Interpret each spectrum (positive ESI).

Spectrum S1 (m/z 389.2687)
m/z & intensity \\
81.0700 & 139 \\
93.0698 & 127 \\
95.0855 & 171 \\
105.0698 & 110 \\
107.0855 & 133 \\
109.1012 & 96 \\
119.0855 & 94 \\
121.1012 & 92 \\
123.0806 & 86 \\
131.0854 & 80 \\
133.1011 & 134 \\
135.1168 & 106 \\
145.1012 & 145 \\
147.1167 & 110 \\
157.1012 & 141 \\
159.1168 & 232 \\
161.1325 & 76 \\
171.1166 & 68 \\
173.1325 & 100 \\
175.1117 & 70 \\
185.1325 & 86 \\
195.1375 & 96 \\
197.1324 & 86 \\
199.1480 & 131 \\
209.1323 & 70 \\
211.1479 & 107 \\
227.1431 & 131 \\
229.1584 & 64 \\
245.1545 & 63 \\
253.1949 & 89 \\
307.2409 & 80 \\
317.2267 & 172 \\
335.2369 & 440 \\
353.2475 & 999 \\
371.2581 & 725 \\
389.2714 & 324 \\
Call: [M+H-2H2O]+ of C24H40O6; probably CC(CCC(=O)O)C1CCC2C3C(O)C(O)C4CC(O)CCC4(C)C3CC(O)C12C or a near isomer. Class: Steroids and steroid derivatives. Retention time: 280 s.
Candidates, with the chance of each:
- 3beta,7alpha,12alpha-Trihydroxychol-5-en-24-oic Acid, CC(CCC(=O)O)C1CCC2C3C(O)C=C4CC(O)CCC4(C)C3CC(O)C12C as [M+H-H2O]+ 0.11
- CC(CCC(=O)O)C1CCC2C3C(O)C(O)C4CC(O)CCC4(C)C3CC(O)C12C as [M+H-2H2O]+ 0.05
- CC(CCC(=O)O)C1CCC2C3C(=O)C(O)C4CC(O)CCC4(C)C3CCC12C as [M+H-H2O]+ 0.04
- other 0.80
Fragment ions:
- m/z 81.0700 C6H9+
- m/z 93.0698 C7H9+
- m/z 95.0855 C7H11+
- m/z 105.0698 C8H9+
- m/z 107.0855 C8H11+
- m/z 109.1012 C8H13+
- m/z 119.0855 C9H11+
- m/z 121.1012 C9H13+
- m/z 123.0806 C8H11O+
- m/z 131.0854 C10H11+
- m/z 133.1011 C10H13+
- m/z 135.1168 C10H15+
- m/z 145.1012 C11H13+
- m/z 147.1167 C11H15+
- m/z 157.1012 C12H13+
- m/z 159.1168 C12H15+
- m/z 161.1325 C12H17+
- m/z 171.1166 C13H15+
- m/z 173.1325 C13H17+
- m/z 175.1117 C12H15O+
- m/z 185.1325 C14H17+
- m/z 195.1375 C12H19O2+
- m/z 197.1324 C15H17+
- m/z 199.1480 C15H19+
- m/z 209.1323 C16H17+
- m/z 211.1479 C16H19+
- m/z 227.1431 C16H19O+
- m/z 229.1584 C16H21O+
- m/z 253.1949 C19H25+
- m/z 307.2409 C23H31+
- m/z 317.2267 C24H29+
- m/z 335.2369 C24H31O+
- m/z 353.2475 C24H33O2+
- m/z 371.2581 C24H35O3+
- m/z 389.2714 C24H37O4+ precursor

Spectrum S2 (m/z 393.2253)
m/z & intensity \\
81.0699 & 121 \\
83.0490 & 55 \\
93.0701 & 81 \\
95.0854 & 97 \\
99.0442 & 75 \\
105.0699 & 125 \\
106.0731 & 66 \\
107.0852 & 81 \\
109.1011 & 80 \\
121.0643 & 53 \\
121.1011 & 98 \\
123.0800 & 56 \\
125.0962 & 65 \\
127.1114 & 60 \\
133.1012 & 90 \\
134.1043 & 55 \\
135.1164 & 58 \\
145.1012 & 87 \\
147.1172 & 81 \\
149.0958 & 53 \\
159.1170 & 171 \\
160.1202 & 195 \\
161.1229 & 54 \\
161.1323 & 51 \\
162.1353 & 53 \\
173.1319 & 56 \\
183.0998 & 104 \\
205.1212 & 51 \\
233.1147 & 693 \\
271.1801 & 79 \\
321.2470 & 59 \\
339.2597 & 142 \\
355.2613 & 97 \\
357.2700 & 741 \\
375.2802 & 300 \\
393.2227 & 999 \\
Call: By mass alone: 173.1319 C13H17+, 161.1323 C12H17+, 159.1170 C12H15+, 149.0958 C10H13O+, 147.1172 C11H15+, 145.1012 C11H13+, 135.1164 C10H15+, 133.1012 C10H13+, 127.1114 C8H15O+, 125.0962 C8H13O+, 123.0800 C8H11O+, 121.1011 C9H13+, 121.0643 C8H9O+, 109.1011 C8H13+, 107.0852 C8H11+, 105.0699 C8H9+, 99.0442 C5H7O2+, 95.0854 C7H11+, 93.0701 C7H9+, 83.0490 C5H7O+, 81.0699 C6H9+. No confident formula. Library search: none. Retention time: 281 s.

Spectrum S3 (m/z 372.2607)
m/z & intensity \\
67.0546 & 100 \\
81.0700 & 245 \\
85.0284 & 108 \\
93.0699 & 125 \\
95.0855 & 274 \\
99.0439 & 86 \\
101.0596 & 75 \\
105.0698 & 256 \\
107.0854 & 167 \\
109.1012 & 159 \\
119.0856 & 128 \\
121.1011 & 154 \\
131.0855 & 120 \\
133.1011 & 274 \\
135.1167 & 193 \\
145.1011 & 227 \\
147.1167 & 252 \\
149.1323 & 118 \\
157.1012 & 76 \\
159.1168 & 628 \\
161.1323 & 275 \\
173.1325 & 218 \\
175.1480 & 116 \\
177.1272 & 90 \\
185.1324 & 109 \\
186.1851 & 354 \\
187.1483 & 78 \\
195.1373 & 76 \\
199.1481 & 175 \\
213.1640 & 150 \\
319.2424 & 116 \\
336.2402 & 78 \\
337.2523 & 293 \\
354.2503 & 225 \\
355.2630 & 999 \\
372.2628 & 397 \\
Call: Losses from the precursor: H2O to 354.2503. By mass alone: 173.1325 C13H17+, 161.1323 C12H17+, 159.1168 C12H15+, 157.1012 C12H13+, 149.1323 C11H17+, 147.1167 C11H15+, 145.1011 C11H13+, 135.1167 C10H15+, 133.1011 C10H13+, 131.0855 C10H11+, 121.1011 C9H13+, 119.0856 C9H11+, 109.1012 C8H13+, 107.0854 C8H11+, 105.0698 C8H9+, 101.0596 C5H9O2+, 99.0439 C5H7O2+, 95.0855 C7H11+, 93.0699 C7H9+, 85.0284 C4H5O2+, 81.0700 C6H9+, 67.0546 C5H7+. No confident formula. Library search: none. Retention time: 282 s.

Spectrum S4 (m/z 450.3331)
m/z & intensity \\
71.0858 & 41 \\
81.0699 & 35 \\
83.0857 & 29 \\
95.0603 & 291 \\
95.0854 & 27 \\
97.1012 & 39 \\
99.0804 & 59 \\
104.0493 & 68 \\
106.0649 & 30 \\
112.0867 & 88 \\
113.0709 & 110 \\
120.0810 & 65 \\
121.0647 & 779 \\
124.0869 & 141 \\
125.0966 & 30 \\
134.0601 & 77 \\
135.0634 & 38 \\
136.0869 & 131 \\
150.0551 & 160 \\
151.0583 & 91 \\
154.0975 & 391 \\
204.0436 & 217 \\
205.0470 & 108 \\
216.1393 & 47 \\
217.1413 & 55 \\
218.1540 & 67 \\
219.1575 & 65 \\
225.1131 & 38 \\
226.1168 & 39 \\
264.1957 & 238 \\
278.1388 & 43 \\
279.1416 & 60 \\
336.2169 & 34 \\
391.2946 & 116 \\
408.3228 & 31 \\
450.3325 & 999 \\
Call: Ion formula probably C25H44N3O4+. A better scan would help confirm this. Retention time: 282 s.
Fragment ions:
- m/z 71.0858 C5H11+
- m/z 81.0699 C6H9+
- m/z 95.0603 C5H7N2+
- m/z 97.1012 C7H13+
- m/z 99.0804 C6H11O+
- m/z 104.0493 C7H6N+
- m/z 112.0867 C5H10N3+
- m/z 113.0709 C5H9N2O+
- m/z 120.0810 C8H10N+
- m/z 121.0647 C8H9O+
- m/z 124.0869 C6H10N3+
- m/z 134.0601 C8H8NO+
- m/z 136.0869 C7H10N3+
- m/z 150.0551 C8H8NO2+
- m/z 154.0975 C7H12N3O+
- m/z 218.1540 C14H20NO+
- m/z 264.1957 C16H26NO2+
- m/z 278.1388 C15H20NO4+
- m/z 336.2169 C19H30NO4+
- m/z 391.2946 C23H39N2O3+
- m/z 450.3325 C25H44N3O4+ precursor

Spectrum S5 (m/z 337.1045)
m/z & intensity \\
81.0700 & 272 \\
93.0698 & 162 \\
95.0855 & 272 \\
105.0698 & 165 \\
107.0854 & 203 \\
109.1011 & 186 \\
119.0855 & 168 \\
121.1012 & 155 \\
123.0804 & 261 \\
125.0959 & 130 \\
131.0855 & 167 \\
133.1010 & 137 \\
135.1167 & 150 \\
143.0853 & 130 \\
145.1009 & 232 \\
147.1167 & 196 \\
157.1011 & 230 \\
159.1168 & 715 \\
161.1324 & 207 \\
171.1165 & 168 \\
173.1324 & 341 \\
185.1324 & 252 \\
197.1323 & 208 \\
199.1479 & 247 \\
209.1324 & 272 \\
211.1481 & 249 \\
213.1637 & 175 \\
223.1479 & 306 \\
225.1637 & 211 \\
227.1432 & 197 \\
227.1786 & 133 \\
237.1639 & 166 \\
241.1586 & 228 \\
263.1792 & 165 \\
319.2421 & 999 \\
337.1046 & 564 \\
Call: C18H18NaO5+; most likely C18H18O5 as [M+Na]+. No structure assigned. This ion alone may not settle the call. Retention time: 282 s.
Fragment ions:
- m/z 81.0700 C6H9+
- m/z 93.0698 C7H9+
- m/z 95.0855 C7H11+
- m/z 105.0698 C8H9+
- m/z 107.0854 C8H11+
- m/z 109.1011 C8H13+
- m/z 119.0855 C9H11+
- m/z 121.1012 C9H13+
- m/z 123.0804 C8H11O+
- m/z 125.0959 C8H13O+
- m/z 131.0855 C10H11+
- m/z 133.1010 C10H13+
- m/z 135.1167 C10H15+
- m/z 143.0853 C11H11+
- m/z 145.1009 C11H13+
- m/z 147.1167 C11H15+
- m/z 157.1011 C12H13+
- m/z 159.1168 C12H15+
- m/z 171.1165 C13H15+
- m/z 185.1324 C14H17+
- m/z 197.1323 C15H17+
- m/z 209.1324 C16H17+
- m/z 337.1046 C18H18NaO5+ precursor

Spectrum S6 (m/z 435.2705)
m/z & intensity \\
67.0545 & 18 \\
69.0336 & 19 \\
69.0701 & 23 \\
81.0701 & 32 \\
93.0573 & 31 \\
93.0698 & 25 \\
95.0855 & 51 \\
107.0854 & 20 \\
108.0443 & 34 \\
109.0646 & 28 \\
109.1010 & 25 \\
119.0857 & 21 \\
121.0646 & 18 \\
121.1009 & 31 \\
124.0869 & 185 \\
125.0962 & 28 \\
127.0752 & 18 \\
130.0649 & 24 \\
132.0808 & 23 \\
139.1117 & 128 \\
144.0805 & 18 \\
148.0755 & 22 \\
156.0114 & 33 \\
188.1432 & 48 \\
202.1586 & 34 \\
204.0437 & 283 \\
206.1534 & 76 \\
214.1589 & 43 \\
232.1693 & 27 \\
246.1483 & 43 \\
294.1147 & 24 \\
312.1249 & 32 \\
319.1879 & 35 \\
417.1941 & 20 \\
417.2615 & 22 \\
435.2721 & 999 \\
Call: By mass alone: 144.0805 C10H10N+, 139.1117 C9H15O+, 132.0808 C9H10N+, 130.0649 C9H8N+, 127.0752 C7H11O2+, 125.0962 C8H13O+, 124.0869 C6H10N3+, 121.1009 C9H13+, 121.0646 C8H9O+, 119.0857 C9H11+, 109.1010 C8H13+, 109.0646 C7H9O+, 108.0443 C6H6NO+, 107.0854 C8H11+, 95.0855 C7H11+, 93.0698 C7H9+, 81.0701 C6H9+, 69.0701 C5H9+, 69.0336 C4H5O+, 67.0545 C5H7+. Formula candidates: C21H35N6O4+ (score 0.39, explains 92%). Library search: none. Retention time: 282 s.

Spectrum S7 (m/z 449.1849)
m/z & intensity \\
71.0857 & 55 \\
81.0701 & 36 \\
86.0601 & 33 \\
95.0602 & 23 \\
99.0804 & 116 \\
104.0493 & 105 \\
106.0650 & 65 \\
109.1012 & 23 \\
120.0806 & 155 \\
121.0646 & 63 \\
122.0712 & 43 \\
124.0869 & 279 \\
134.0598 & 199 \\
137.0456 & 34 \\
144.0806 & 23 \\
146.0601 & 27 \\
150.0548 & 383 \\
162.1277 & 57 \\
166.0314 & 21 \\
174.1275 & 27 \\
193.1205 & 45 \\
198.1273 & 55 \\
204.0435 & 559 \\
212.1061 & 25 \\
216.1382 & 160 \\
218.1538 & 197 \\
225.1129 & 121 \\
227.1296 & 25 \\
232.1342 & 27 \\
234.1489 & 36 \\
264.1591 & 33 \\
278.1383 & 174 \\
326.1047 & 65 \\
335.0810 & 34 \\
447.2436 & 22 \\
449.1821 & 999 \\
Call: Formula candidates: C21H29N4O5S+ (score 0.65, explains 100%); C24H26ClN6O+ (score 0.34, explains 94%). Top candidate: [M+H]+ of C21H28N4O5S. Assuming C21H29N4O5S+: fragment formulas: 335.0810 C14H15N4O4S+, 326.1047 C15H20NO5S+, 278.1383 C15H20NO4+, 264.1591 C15H22NO3+, 234.1489 C14H20NO2+, 227.1296 C13H15N4+, 218.1538 C14H20NO+, 216.1382 C14H18NO+, 198.1273 C14H16N+, 174.1275 C12H16N+, 162.1277 C11H16N+, 150.0548 C8H8NO2+, 146.0601 C9H8NO+, 144.0806 C10H10N+, 137.0456 C5H5N4O+, 134.0598 C8H8NO+, 124.0869 C6H10N3+, 122.0712 C6H8N3+, 121.0646 C8H9O+, 120.0806 C8H10N+, 109.1012 C8H13+, 106.0650 C7H8N+, 104.0493 C7H6N+, 99.0804 C6H11O+, 95.0602 C5H7N2+, 86.0601 C4H8NO+, 81.0701 C6H9+, 71.0857 C5H11+. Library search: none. Retention time: 284 s.

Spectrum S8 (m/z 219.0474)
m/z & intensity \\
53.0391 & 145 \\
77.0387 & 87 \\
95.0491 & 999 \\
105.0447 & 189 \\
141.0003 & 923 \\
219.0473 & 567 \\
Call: [M+H]+ of C12H10O2S, probably Diphenylsulfone, O=S(=O)(c1ccccc1)c1ccccc1. Class: Benzene and substituted derivatives. Retention time: 287 s.
Candidates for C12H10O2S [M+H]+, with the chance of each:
- Diphenylsulfone, O=S(=O)(c1ccccc1)c1ccccc1 0.90
- other 0.10
Fragment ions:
- m/z 53.0391 C4H5+
- m/z 77.0387 C6H5+ phenyl
- m/z 95.0491 C6H7O+
- m/z 141.0003 C6H5O2S+ (piece *S(=O)(=O)c1ccccc1)
- m/z 219.0473 C12H11O2S+ precursor

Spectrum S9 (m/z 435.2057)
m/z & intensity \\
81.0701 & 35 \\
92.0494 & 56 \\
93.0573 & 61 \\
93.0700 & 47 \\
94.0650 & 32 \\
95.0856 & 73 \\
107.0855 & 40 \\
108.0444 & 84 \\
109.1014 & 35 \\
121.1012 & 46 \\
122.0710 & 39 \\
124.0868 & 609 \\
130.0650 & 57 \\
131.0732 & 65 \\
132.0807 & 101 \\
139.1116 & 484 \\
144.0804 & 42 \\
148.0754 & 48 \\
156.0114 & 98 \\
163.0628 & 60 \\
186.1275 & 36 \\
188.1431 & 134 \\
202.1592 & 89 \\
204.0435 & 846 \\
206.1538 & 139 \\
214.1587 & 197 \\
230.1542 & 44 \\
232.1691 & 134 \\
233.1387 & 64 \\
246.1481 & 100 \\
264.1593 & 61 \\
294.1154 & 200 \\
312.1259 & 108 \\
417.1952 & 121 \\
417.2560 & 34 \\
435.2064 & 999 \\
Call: Losses from the precursor: H2O to 417.1952. Formula candidates: C21H31N4O4S+ (score 0.68, explains 97%). Top candidate: [M+H]+ of C21H30N4O4S. Assuming C21H31N4O4S+: peaks explained: 417.1952 C21H29N4O3S+, 312.1259 C15H22NO4S+, 294.1154 C15H20NO3S+, 264.1593 C15H22NO3+, 246.1481 C15H20NO2+, 233.1387 C12H17N4O+, 232.1691 C15H22NO+, 230.1542 C15H20NO+, 214.1587 C15H20N+, 206.1538 C13H20NO+, 202.1592 C14H20N+, 188.1431 C13H18N+, 186.1275 C13H16N+, 156.0114 C6H6NO2S+, 148.0754 C9H10NO+, 144.0804 C10H10N+, 139.1116 C9H15O+, 132.0807 C9H10N+, 130.0650 C9H8N+, 124.0868 C6H10N3+, 122.0710 C6H8N3+, 121.1012 C9H13+, 109.1014 C8H13+, 108.0444 C6H6NO+, 107.0855 C8H11+, 95.0856 C7H11+, 93.0700 C7H9+, 92.0494 C6H6N+, 81.0701 C6H9+. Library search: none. Retention time: 288 s.

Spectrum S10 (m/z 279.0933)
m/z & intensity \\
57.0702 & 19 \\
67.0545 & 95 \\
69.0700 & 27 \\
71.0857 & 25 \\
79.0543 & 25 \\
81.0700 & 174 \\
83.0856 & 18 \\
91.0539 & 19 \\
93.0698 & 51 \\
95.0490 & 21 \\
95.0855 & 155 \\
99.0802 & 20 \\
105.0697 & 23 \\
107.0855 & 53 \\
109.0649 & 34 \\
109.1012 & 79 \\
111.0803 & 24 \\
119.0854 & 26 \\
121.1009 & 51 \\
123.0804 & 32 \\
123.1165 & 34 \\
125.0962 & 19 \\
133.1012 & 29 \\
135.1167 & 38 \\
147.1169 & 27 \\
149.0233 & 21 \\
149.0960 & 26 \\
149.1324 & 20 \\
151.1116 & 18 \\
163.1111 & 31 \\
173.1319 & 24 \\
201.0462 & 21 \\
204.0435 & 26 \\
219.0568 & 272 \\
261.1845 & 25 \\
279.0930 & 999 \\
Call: Composition C18H16OP+; not identified further. Retention time: 289 s.

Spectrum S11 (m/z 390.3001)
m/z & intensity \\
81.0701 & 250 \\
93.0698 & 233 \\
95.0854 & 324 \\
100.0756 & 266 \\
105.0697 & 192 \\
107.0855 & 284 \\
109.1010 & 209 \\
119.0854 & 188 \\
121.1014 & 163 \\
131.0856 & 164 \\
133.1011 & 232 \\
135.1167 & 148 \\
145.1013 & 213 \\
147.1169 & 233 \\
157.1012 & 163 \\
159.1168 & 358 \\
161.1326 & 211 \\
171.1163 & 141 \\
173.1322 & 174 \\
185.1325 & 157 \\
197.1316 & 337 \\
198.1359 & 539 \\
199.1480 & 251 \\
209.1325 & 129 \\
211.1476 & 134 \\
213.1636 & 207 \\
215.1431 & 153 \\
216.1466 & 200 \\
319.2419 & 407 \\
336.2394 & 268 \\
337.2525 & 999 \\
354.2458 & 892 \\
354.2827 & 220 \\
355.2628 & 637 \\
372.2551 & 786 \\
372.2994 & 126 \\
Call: Ion formula probably C24H40NO3+. Retention time: 290 s.
Fragment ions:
- m/z 81.0701 C6H9+
- m/z 93.0698 C7H9+
- m/z 95.0854 C7H11+
- m/z 100.0756 C5H10NO+
- m/z 105.0697 C8H9+
- m/z 107.0855 C8H11+
- m/z 109.1010 C8H13+
- m/z 119.0854 C9H11+
- m/z 121.1014 C9H13+
- m/z 131.0856 C10H11+
- m/z 133.1011 C10H13+
- m/z 135.1167 C10H15+
- m/z 145.1013 C11H13+
- m/z 147.1169 C11H15+
- m/z 157.1012 C12H13+
- m/z 159.1168 C12H15+
- m/z 161.1326 C12H17+
- m/z 171.1163 C13H15+
- m/z 173.1322 C13H17+
- m/z 185.1325 C14H17+
- m/z 197.1316 C15H17+
- m/z 199.1480 C15H19+
- m/z 209.1325 C16H17+
- m/z 211.1476 C16H19+
- m/z 213.1636 C16H21+
- m/z 215.1431 C15H19O+
- m/z 319.2419 C24H31+
- m/z 337.2525 C24H33O+
- m/z 355.2628 C24H35O2+

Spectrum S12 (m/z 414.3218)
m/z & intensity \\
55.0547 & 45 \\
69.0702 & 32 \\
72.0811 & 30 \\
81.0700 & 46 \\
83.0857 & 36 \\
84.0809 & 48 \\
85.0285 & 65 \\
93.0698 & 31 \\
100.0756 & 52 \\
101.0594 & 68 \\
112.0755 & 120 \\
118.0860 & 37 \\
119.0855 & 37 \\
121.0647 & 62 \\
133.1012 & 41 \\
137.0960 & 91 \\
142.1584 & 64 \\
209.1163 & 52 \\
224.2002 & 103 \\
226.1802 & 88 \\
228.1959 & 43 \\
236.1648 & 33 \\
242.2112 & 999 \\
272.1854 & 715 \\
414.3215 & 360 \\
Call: Ion formula probably C23H44NO5+. A better scan would help confirm this. Retention time: 291 s.
Fragment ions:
- m/z 55.0547 C4H7+
- m/z 81.0700 C6H9+
- m/z 84.0809 C5H10N+
- m/z 85.0285 C4H5O2+
- m/z 100.0756 C5H10NO+
- m/z 101.0594 C5H9O2+
- m/z 112.0755 C6H10NO+
- m/z 121.0647 C8H9O+
- m/z 133.1012 C10H13+
- m/z 137.0960 C9H13O+
- m/z 142.1584 C9H20N+
- m/z 209.1163 C12H17O3+
- m/z 224.2002 C14H26NO+
- m/z 226.1802 C13H24NO2+
- m/z 228.1959 C13H26NO2+
- m/z 242.2112 C14H28NO2+
- m/z 272.1854 C14H26NO4+
- m/z 414.3215 C23H44NO5+ precursor

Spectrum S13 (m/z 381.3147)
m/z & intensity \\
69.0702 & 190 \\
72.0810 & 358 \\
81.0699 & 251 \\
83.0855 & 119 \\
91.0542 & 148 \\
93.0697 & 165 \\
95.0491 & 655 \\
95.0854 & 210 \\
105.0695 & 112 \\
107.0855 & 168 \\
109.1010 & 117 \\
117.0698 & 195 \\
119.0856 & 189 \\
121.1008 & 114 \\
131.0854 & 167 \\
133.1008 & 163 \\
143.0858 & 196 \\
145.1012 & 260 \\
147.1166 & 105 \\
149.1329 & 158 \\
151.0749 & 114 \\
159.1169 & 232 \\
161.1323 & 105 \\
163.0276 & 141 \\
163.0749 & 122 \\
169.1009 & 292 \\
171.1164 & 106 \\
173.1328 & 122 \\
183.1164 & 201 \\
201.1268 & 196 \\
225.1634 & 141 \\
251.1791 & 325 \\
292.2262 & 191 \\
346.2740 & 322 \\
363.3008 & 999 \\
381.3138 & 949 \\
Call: Ion formula probably C27H41O+. Class: Steroids and steroid derivatives. Retention time: 293 s.
Candidates, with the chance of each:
- Calcitriol, C=C1C(=CC=C2CCCC3(C)C2CCC3C(C)CCCC(C)(C)O)CC(O)CC1O as [M+H-2H2O]+ 0.35
- CC(CCCC(C)(C)O)C1CCC2C3=CC=C4CC(O)CC(O)C4(C)C3CCC21C as [M+H-2H2O]+ 0.10
- Tacalcitol, C=C1C(=CC=C2CCCC3(C)C2CCC3C(C)CCC(O)C(C)C)CC(O)CC1O as [M+H-2H2O]+ 0.08
- C=C(C)C=CCC(C)C1CCC2C3CC=C4CC(O)CCC4(C)C3=CCC12C as [M+H]+ 0.04
- CC(C)=CCCC(C)C1CCC2C3=CCC4CC(=O)C=CC4(C)C3CCC21C as [M+H]+ 0.03
- other 0.40
Fragment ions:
- m/z 69.0702 C5H9+
- m/z 81.0699 C6H9+
- m/z 83.0855 C6H11+
- m/z 91.0542 C7H7+
- m/z 93.0697 C7H9+
- m/z 95.0491 C6H7O+
- m/z 95.0854 C7H11+
- m/z 105.0695 C8H9+
- m/z 107.0855 C8H11+
- m/z 109.1010 C8H13+
- m/z 117.0698 C9H9+
- m/z 119.0856 C9H11+
- m/z 121.1008 C9H13+
- m/z 131.0854 C10H11+
- m/z 133.1008 C10H13+
- m/z 143.0858 C11H11+
- m/z 145.1012 C11H13+
- m/z 147.1166 C11H15+
- m/z 149.1329 C11H17+
- m/z 159.1169 C12H15+
- m/z 161.1323 C12H17+
- m/z 169.1009 C13H13+
- m/z 171.1164 C13H15+
- m/z 173.1328 C13H17+
- m/z 183.1164 C14H15+
- m/z 201.1268 C14H17O+
- m/z 225.1634 C17H21+
- m/z 251.1791 C19H23+
- m/z 381.3138 C27H41O+ precursor

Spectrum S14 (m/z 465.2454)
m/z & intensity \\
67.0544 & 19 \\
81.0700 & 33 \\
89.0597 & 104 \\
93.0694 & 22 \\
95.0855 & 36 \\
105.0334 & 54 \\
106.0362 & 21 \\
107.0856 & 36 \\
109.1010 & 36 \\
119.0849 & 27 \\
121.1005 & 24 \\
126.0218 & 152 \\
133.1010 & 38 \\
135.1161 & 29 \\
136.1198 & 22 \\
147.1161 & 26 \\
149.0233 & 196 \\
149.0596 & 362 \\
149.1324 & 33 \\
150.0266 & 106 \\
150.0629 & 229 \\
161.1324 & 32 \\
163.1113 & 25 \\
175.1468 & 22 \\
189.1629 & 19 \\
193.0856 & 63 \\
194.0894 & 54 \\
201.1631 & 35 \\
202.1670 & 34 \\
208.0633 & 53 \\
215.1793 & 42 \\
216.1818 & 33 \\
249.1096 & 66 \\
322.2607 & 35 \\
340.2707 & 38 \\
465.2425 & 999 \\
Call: By mass alone: 163.1113 C11H15O+, 161.1324 C12H17+, 149.1324 C11H17+, 133.1010 C10H13+, 109.1010 C8H13+, 107.0856 C8H11+, 95.0855 C7H11+, 93.0694 C7H9+, 89.0597 C4H9O2+, 81.0700 C6H9+, 67.0544 C5H7+. No confident formula. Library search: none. Retention time: 295 s.

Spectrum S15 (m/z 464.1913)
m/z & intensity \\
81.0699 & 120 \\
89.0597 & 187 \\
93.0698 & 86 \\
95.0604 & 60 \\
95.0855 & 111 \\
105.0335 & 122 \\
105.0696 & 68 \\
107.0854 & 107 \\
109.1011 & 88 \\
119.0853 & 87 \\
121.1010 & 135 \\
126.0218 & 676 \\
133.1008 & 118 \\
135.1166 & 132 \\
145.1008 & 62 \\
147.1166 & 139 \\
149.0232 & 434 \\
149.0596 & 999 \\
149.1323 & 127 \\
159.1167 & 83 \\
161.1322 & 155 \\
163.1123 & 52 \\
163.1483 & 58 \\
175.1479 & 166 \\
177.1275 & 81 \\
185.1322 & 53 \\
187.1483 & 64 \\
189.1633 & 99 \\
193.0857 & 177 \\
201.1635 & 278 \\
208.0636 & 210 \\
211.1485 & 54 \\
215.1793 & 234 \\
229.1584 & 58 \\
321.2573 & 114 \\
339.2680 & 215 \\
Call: C23H30NO9+; most likely C23H26O9 as [M+NH4]+. No structure assigned. A better scan would help confirm this. Retention time: 296 s.
Fragment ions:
- m/z 81.0699 C6H9+
- m/z 89.0597 C4H9O2+
- m/z 93.0698 C7H9+
- m/z 95.0855 C7H11+
- m/z 105.0335 C7H5O+
- m/z 105.0696 C8H9+
- m/z 107.0854 C8H11+
- m/z 109.1011 C8H13+
- m/z 119.0853 C9H11+
- m/z 121.1010 C9H13+
- m/z 133.1008 C10H13+
- m/z 135.1166 C10H15+
- m/z 145.1008 C11H13+
- m/z 147.1166 C11H15+
- m/z 149.0232 C8H5O3+
- m/z 149.0596 C9H9O2+
- m/z 149.1323 C11H17+
- m/z 159.1167 C12H15+
- m/z 161.1322 C12H17+
- m/z 163.1123 C11H15O+
- m/z 163.1483 C12H19+
- m/z 175.1479 C13H19+
- m/z 177.1275 C12H17O+
- m/z 185.1322 C14H17+
- m/z 187.1483 C14H19+
- m/z 189.1633 C14H21+
- m/z 193.0857 C11H13O3+
- m/z 201.1635 C15H21+
- m/z 211.1485 C16H19+
- m/z 215.1793 C16H23+
- m/z 229.1584 C16H21O+

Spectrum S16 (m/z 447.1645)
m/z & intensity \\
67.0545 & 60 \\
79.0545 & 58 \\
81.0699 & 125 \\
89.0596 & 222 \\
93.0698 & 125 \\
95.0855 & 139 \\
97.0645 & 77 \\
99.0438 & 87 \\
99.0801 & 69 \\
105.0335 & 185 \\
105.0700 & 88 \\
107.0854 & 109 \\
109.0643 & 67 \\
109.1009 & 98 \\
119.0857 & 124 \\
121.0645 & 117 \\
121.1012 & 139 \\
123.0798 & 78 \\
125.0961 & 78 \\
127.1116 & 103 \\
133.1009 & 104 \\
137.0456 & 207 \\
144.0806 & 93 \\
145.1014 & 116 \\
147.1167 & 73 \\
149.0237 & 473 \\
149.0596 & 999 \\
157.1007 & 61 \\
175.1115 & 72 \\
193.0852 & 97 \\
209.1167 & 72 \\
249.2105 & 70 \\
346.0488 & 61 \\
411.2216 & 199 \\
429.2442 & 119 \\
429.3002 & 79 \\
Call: C23H27O9+; most likely C23H26O9 as [M+H]+. No structure assigned. Class: Benzene and substituted derivatives. A better scan would help confirm this. Retention time: 297 s.
Fragment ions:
- m/z 67.0545 C5H7+
- m/z 79.0545 C6H7+
- m/z 81.0699 C6H9+
- m/z 89.0596 C4H9O2+
- m/z 93.0698 C7H9+
- m/z 95.0855 C7H11+
- m/z 97.0645 C6H9O+
- m/z 99.0438 C5H7O2+
- m/z 99.0801 C6H11O+
- m/z 105.0335 C7H5O+
- m/z 105.0700 C8H9+
- m/z 107.0854 C8H11+
- m/z 109.0643 C7H9O+
- m/z 109.1009 C8H13+
- m/z 119.0857 C9H11+
- m/z 121.0645 C8H9O+
- m/z 121.1012 C9H13+
- m/z 123.0798 C8H11O+
- m/z 125.0961 C8H13O+
- m/z 127.1116 C8H15O+
- m/z 133.1009 C10H13+
- m/z 145.1014 C11H13+
- m/z 147.1167 C11H15+
- m/z 149.0237 C8H5O3+
- m/z 149.0596 C9H9O2+
- m/z 157.1007 C12H13+
- m/z 175.1115 C12H15O+
- m/z 193.0852 C11H13O3+
- m/z 209.1167 C12H17O3+

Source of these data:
Source given for the study: environmental samples
Instrument: Q Exactive
Method: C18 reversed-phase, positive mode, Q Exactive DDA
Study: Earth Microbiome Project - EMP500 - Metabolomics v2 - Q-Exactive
